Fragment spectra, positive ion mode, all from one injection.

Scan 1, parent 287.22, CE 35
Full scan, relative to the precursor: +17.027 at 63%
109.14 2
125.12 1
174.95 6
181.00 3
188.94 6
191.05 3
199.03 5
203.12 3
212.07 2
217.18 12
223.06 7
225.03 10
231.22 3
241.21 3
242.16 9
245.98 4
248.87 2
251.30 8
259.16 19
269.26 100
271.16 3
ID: Tentative composition C16H31O4+. This scan alone may not settle the call. Eluted at 1668 s.

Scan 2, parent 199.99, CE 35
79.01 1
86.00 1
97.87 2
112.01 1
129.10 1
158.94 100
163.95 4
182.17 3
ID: Likely inorganic or metal-containing ion. The spectrum may be mixed. Eluted at 1679 s.

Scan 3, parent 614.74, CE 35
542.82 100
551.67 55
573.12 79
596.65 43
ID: Likely inorganic or metal-containing ion. Eluted at 1672 s.

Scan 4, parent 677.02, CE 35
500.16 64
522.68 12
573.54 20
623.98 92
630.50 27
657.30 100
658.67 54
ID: Likely inorganic or metal-containing ion. Eluted at 1680 s.

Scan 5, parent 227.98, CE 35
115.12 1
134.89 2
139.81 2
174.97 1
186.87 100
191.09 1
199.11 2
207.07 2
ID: Likely inorganic or metal-containing ion. Eluted at 1673 s.

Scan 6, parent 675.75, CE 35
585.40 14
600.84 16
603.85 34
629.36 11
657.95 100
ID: Likely inorganic or metal-containing ion. Eluted at 1663 s.

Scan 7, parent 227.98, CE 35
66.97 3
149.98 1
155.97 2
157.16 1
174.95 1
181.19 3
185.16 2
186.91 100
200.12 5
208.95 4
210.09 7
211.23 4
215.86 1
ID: Likely inorganic or metal-containing ion. Eluted at 1665 s.

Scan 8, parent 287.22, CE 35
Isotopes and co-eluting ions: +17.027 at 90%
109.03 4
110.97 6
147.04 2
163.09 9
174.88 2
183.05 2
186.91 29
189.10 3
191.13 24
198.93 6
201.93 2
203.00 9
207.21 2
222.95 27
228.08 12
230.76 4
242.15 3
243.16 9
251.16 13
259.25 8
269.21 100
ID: Tentative composition C16H31O4+. Eluted at 1666 s.

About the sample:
Acquired on: LTQ-FT (Thermo Fisher Scientific)
Sample: blank or medium control
Data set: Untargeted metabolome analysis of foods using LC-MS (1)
